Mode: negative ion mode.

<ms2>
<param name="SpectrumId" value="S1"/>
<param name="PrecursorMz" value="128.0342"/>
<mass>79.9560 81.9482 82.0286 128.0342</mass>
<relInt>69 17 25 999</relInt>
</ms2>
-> Tentative composition C5H6NO3-. Retention time: 6.7 min. Collision energy 35.

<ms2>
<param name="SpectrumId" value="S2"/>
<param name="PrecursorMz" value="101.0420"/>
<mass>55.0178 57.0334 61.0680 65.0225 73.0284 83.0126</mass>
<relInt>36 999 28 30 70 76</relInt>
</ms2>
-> Unassigned. The spectrum may be mixed. Retention time: 6.7 min. Collision energy 35.

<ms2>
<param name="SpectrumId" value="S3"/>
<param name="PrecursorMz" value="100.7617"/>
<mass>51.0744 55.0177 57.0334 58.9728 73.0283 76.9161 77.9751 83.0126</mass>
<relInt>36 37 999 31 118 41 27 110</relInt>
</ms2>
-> No annotation. The spectrum may be mixed. Retention time: 6.7 min. Collision energy 35.

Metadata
Instrument: Q Exactive
Study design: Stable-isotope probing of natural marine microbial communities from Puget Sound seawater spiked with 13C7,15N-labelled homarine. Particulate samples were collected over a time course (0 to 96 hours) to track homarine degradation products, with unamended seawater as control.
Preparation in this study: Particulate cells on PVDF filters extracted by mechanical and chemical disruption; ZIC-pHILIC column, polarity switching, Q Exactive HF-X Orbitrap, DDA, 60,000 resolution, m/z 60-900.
Run type: standard
Method: HILIC negative mode DDA
Material: standard mix of compounds in water
Sample metadata: sample source: Standards
Data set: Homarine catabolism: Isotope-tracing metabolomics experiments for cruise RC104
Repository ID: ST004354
